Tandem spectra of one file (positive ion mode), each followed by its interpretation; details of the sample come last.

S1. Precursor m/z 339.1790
strong (>30%): 339.177 [precursor] 153.091 [C9H13O2+ loss of C9H14O4] 149.060 [C9H9O2+ loss of C9H18O4] 137.060 [C8H9O2+] 123.080 107.049 [C7H7O+] 99.044 [C5H7O2+]
medium (5-30%): 306.205 305.178 265.141 165.091 [C10H13O2+ loss of C8H14O4] 135.080 [C9H11O+] 127.112 [C8H15O+] 125.096 109.065 [C7H9O+] 107.085 [C8H11+] 101.059 [C5H9O2+] 95.085 [C7H11+] 95.049 [C6H7O+] 93.070 [C7H9+] 85.065 [C5H9O+] 71.049 [C4H7O+]
-> Tentative composition C18H27O6+. A better scan would help confirm this. Estimated probability 0.76. Eluted at 3.2 min.

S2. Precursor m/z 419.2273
strong (>30%): 127.039 [C6H7O3+] 103.039 [C4H7O3+] 85.028 [C4H5O2+]
medium (5-30%): 187.060 [C8H11O5+] 145.049 [C6H9O4+] 128.042 109.028 [C6H5O2+] 99.044 [C5H7O2+] 81.034 [C5H5O+] 71.086 [C5H11+] 69.034 [C4H5O+]
weak (<5%): 71.049 [C4H7O+]
-> Tentative composition C20H35O9+. Estimated probability 0.60. Eluted at 3.5 min.
Possible structures for C20H36O10 [M+H-H2O]+ (probability): CCCCCC(CC)OC1OC(COC(=O)CC(C)(O)CC(=O)O)C(O)C(O)C1O: 24%; not listed: 76%

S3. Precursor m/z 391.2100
strong (>30%): 391.211 [precursor] 149.023 [C8H5O3+]
medium (5-30%): 373.201 [C22H29O5+ loss of H2O] 167.070 [C9H11O3+] 167.034 [C8H7O4+] 151.075 [C9H11O2+] 150.027 141.091 [C8H13O2+] 125.096 123.080 109.065 [C7H9O+] 107.085 [C8H11+] 107.049 [C7H7O+] 99.044 [C5H7O2+] 97.065 [C6H9O+] 95.085 [C7H11+] 95.049 [C6H7O+] 93.070 [C7H9+] 81.070 [C6H9+] 71.086 [C5H11+] 59.050 [C3H7O+] 57.070 [C4H9+]
-> Likely formula C22H30O6 ([M+H]+, ion C22H31O6+). A better scan would help confirm this. Estimated probability 0.74. Eluted at 3.2 min.

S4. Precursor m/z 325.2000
strong (>30%): 325.203 [precursor] 291.199 289.183 165.091 [C10H13O2+ loss of C8H16O3] 163.111 [C11H15O+ loss of C7H14O4] 155.106 [C9H15O2+ loss of C9H14O3] 145.101 [C11H13+ loss of C7H16O5] 137.096 [C9H13O+ loss of C9H16O4] 125.096 123.080 121.065 [C8H9O+] 109.101 [C8H13+] 109.065 [C7H9O+] 107.085 [C8H11+] 99.080 [C6H11O+] 99.044 [C5H7O2+] 97.065 [C6H9O+] 95.085 [C7H11+] 95.049 [C6H7O+] 93.070 [C7H9+] 83.049 [C5H7O+] 81.070 [C6H9+]
-> Likely formula C18H28O5 ([M+H]+, ion C18H29O5+). Estimated probability 0.84. Eluted at 3.5 min.
Possible structures for C18H28O5 [M+H]+ (probability): Hymeglusin, CC(=CC(=O)O)C=C(C)CC(C)CCCCC1OC(=O)C1CO: 9%; CC12CC3OCCCC3OC1CC1OC3CCCOC3CC1O2: 5%; not listed: 86%

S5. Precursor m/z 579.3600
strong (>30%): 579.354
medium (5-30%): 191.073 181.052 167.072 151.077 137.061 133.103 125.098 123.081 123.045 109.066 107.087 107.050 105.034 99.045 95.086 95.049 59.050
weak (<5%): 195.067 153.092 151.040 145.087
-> Small ions: 153.092 C9H13O2+, 109.066 C7H9O+, 107.087 C8H11+, 107.050 C7H7O+, 99.045 C5H7O2+, 95.086 C7H11+, 59.050 C3H7O+. Eluted at 3.4 min.

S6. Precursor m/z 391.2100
strong (>30%): 391.209 [precursor] 149.023 [C8H5O3+]
medium (5-30%): 357.230 217.146 167.034 [C8H7O4+] 153.091 [C9H13O2+] 150.027 141.091 [C8H13O2+] 133.103 127.075 [C7H11O2+] 125.096 123.080 121.101 [C9H13+] 109.065 [C7H9O+] 107.085 [C8H11+] 99.044 [C5H7O2+] 95.085 [C7H11+] 95.049 [C6H7O+] 93.070 [C7H9+] 81.070 [C6H9+] 71.086 [C5H11+] 57.070 [C4H9+]
-> Tentative composition C20H32NaO6+. Estimated probability 0.67. Eluted at 3.6 min.

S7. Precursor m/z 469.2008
strong (>30%): 469.202 [precursor]
medium (5-30%): 345.144 225.073 [C9H14NaO5+] 125.097
weak (<5%): 281.103 [C14H17O6+ loss of C7H17NaO4] 267.119 [C12H20NaO5+] 245.141 189.115 183.102 [C10H15O3+] 167.070 [C9H11O3+] 153.091 [C9H13O2+] 139.075 [C8H11O2+] 127.077 123.080 111.080 [C7H11O+] 109.065 [C7H9O+] 107.085 [C8H11+] 99.044 [C5H7O2+] 97.101 [C7H13+] 95.085 [C7H11+] 93.070 [C7H9+] 81.071 [C6H9+]
-> Likely formula C21H34O10 ([M+Na]+, ion C21H34NaO10+). A better scan would help confirm this. Estimated probability 0.85. Eluted at 3.3 min.

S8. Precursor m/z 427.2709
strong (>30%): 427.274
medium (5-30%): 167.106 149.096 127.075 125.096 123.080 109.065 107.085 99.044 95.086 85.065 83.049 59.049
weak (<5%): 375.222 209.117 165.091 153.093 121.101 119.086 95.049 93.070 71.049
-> Small ions: 121.101 C9H13+, 119.086 C9H11+, 107.085 C8H11+, 95.086 C7H11+, 93.070 C7H9+, 59.049 C3H7O+. Tentative formulas, best first: C23H39O7+ 0.10. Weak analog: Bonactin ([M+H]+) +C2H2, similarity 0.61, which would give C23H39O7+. Eluted at 3.5 min.

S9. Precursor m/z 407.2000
strong (>30%): 407.203 [precursor] 251.125 [C12H20NaO4+ loss of C8H12O3] 213.112 [C11H17O4+ loss of C9H15NaO3]
medium (5-30%): 389.193 [C20H30NaO6+ loss of H2O] 373.184 257.043 243.126 231.122 227.131 217.106 [C10H17O5+ loss of C10H15NaO2] 199.096 [C10H15O4+] 187.112 [C13H15O+] 175.097 [C8H15O4+] 143.070 [C7H11O3+] 125.096 123.080 111.080 [C7H11O+] 109.065 [C7H9O+] 107.049 [C7H7O+] 99.044 [C5H7O2+] 97.065 [C6H9O+] 83.085 [C6H11+]
-> Tentative composition C20H32NaO7+. A better scan would help confirm this. Estimated probability 0.56. Eluted at 3.2 min.

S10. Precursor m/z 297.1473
strong (>30%): 297.147 [precursor] 279.137 [C19H19O2+ loss of H2O] 225.091 [C15H13O2+ loss of C4H8O] 137.060 [C8H9O2+ loss of C11H12O] 135.044 [C8H7O2+ loss of C11H14O] 133.065 [C9H9O+ loss of C10H12O2] 107.049 [C7H7O+ loss of C12H14O2]
medium (5-30%): 280.140 253.122 [C17H17O2+ loss of C2H4O] 227.107 [C15H15O2+ loss of C4H6O] 226.094 147.080 [C10H11O+ loss of C9H10O2] 144.093 131.049 [C9H7O+ loss of C10H14O2] 129.070 [C10H9+ loss of C9H12O3] 121.065 [C8H9O+ loss of C11H12O2] 120.057 119.049 [C8H7O+ loss of C11H14O2] 117.070 [C9H9+ loss of C10H12O3] 109.065 [C7H9O+ loss of C12H12O2] 91.054 [C7H7+] 67.054 [C5H7+]
-> Composition C19H21O3+; not identified further. A better scan would help confirm this. Estimated probability 0.93. Eluted at 3.2 min.

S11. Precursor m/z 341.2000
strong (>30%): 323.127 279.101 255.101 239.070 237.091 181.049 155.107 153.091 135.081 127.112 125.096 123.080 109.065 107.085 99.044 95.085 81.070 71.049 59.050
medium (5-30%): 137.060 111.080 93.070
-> Small ions: 107.085 C8H11+, 95.085 C7H11+, 93.070 C7H9+, 81.070 C6H9+, 59.050 C3H7O+. Eluted at 3.4 min.

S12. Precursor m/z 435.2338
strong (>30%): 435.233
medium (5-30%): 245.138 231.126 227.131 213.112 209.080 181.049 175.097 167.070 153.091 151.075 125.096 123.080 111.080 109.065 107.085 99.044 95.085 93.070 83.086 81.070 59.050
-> Small ions: 107.085 C8H11+, 95.085 C7H11+, 93.070 C7H9+, 83.086 C6H11+, 81.070 C6H9+, 59.050 C3H7O+. Tentative formulas, best first: C19H35N2O9+ 0.49. Eluted at 3.1 min.

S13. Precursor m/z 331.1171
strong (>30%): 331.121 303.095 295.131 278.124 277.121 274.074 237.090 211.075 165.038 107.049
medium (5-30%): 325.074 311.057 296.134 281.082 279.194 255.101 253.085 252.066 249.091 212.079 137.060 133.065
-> Tentative composition C18H19O6+. Possibly formed in the source. Much of the strong signal is not assigned to this ion. Eluted at 3.2 min.

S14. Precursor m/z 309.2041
strong (>30%): 211.075 99.044 [C5H7O2+]
medium (5-30%): 291.199 251.106 225.091 193.104 163.111 [C11H15O+ loss of C7H14O3] 153.091 [C9H13O2+ loss of C9H16O2] 149.096 [C10H13O+ loss of C8H16O3] 125.096 125.060 [C7H9O2+ loss of C11H20O2] 123.080 121.101 [C9H13+ loss of C9H16O4] 109.065 [C7H9O+] 107.085 [C8H11+] 99.080 [C6H11O+] 95.085 [C7H11+] 93.070 [C7H9+] 83.049 [C5H7O+] 81.070 [C6H9+] 71.049 [C4H7O+] 69.034 [C4H5O+]
-> Likely formula C18H28O4 ([M+H]+, ion C18H29O4+). Estimated probability 0.79. Eluted at 3.5 min.

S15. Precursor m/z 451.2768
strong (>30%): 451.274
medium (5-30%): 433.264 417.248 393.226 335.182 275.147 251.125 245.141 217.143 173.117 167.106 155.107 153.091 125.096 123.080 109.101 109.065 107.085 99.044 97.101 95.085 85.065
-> Small ions: 109.101 C8H13+, 107.085 C8H11+, 97.101 C7H13+, 95.085 C7H11+. Tentative formulas, best first: C19H39N4O8+ 0.22; C24H39N2O6+ 0.19. Eluted at 3.5 min.

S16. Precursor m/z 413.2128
strong (>30%): 413.214 [precursor]
medium (5-30%): 211.094 [C9H16NaO4+] 209.117 [C12H17O3+] 197.078 [C8H14NaO4+] 125.096 107.085 [C8H11+] 99.044 [C5H7O2+] 83.085 [C6H11+]
weak (<5%): 267.120 [C12H20NaO5+ loss of C7H14O3] 203.130 189.115 183.101 [C10H15O3+] 153.091 [C9H13O2+] 127.075 [C7H11O2+] 123.080 111.080 [C7H11O+] 109.066 [C7H9O+] 97.101 [C7H13+] 97.065 [C6H9O+] 95.085 [C7H11+] 95.049 [C6H7O+] 93.070 [C7H9+]
-> Likely formula C19H34O8 ([M+Na]+, ion C19H34NaO8+). A better scan would help confirm this. Estimated probability 0.77. Eluted at 3.5 min.

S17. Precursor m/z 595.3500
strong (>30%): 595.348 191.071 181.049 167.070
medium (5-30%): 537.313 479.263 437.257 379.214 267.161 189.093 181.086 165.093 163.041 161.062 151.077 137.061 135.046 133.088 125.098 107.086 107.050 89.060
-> Small ions: 107.086 C8H11+, 107.050 C7H7O+, 89.060 C4H9O2+. Eluted at 3.5 min.

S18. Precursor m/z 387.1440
strong (>30%): 387.149 369.264 351.259 277.215 167.070 [C9H11O3+] 165.127 [C11H17O+] 137.060 [C8H9O2+] 125.096 121.101 [C9H13+] 119.086 [C9H11+] 111.080 [C7H11O+] 109.101 [C8H13+] 107.085 [C8H11+] 99.044 [C5H7O2+] 97.101 [C7H13+] 95.085 [C7H11+] 93.070 [C7H9+] 83.086 [C6H11+] 81.070 [C6H9+] 71.086 [C5H11+] 69.070 [C5H9+] 67.054 [C5H7+]
-> Tentative composition C21H23O7+. A better scan would help confirm this. Estimated probability 0.75. Eluted at 3.5 min.

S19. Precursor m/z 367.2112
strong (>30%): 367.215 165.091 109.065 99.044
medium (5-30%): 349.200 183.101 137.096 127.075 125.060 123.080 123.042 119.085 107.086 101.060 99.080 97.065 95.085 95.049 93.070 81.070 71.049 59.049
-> Mass differences fit H2O to 349.200. Tentative formulas, best first: C20H31O6+ 0.88; C21H27N4O2+ 0.08. Assuming C20H31O6+: peaks explained: 349.200 C20H29O5+, 183.101 C10H15O3+, 165.091 C10H13O2+, 137.096 C9H13O+, 127.075 C7H11O2+, 125.060 C7H9O2+, 119.085 C9H11+, 109.065 C7H9O+, 107.086 C8H11+, 101.060 C5H9O2+, 99.080 C6H11O+, 99.044 C5H7O2+, 97.065 C6H9O+, 95.085 C7H11+, 95.049 C6H7O+, 93.070 C7H9+, 81.070 C6H9+, 71.049 C4H7O+, 59.049 C3H7O+. Eluted at 3.2 min.

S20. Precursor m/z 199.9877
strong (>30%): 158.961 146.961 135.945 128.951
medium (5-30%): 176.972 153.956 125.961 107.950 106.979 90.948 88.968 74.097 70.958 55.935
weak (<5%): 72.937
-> Likely inorganic or metal-containing ion. Estimated probability 0.80. Eluted at 3.7 min.

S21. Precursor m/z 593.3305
strong (>30%): 593.330 [precursor] 133.086 89.060
medium (5-30%): 479.269 [C32H35N2O2+ loss of CH10N2O4] 379.215 [C22H27N4O2+] 227.131 181.052 177.114 167.070 [C9H11O3+] 143.108 141.092 125.097 123.082 111.082 [C7H11O+] 107.086 [C8H11+] 102.068 99.045 [C5H7O2+] 87.044 [C4H7O2+] 81.071 [C6H9+] 80.055 73.028 [C3H5O2+] 59.050 [C3H7O+]
-> Tentative composition C33H45N4O6+. A better scan would help confirm this. Estimated probability 0.67. Eluted at 3.7 min.
Possible structures for C33H44N4O6 [M+H]+ (probability): CCC1=C(C)C(Cc2[nH]c(C=C3N=C(CC4NC(=O)C(C)C4CC)C(C)=C3CCC(=O)O)c(CCC(=O)O)c2C)NC1=O (in silico): 10%; not listed: 90%

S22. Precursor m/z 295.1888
strong (>30%): 209.117 [C12H17O3+ loss of C5H10O]
medium (5-30%): 277.178 [C17H25O3+ loss of H2O] 277.121 237.091 211.075 210.121 197.117 [C11H17O3+ loss of C6H10O] 191.107 [C12H15O2+ loss of C5H12O2] 181.122 [C11H17O2+ loss of C6H10O2] 163.111 [C11H15O+ loss of C6H12O3] 155.107 [C9H15O2+ loss of C8H12O2] 133.065 [C9H9O+ loss of C8H18O3] 127.112 [C8H15O+ loss of C9H12O3] 125.060 [C7H9O2+ loss of C10H18O2] 123.080 121.101 [C9H13+ loss of C8H14O4] 107.049 [C7H7O+ loss of C10H20O3] 97.065 [C6H9O+ loss of C11H18O3] 95.085 [C7H11+] 93.070 [C7H9+] 71.049 [C4H7O+] 69.034 [C4H5O+]
-> Likely formula C17H26O4 ([M+H]+, ion C17H27O4+). Estimated probability 0.87. Eluted at 3.3 min.

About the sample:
Sample origin: Homo sapiens
Acquired on: Q Exactive
Preparation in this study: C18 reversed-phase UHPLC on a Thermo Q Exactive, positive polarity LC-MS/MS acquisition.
Method: C18 RP-UHPLC, positive mode, Q Exactive
Material: feces
Project: ONR HumanStudy
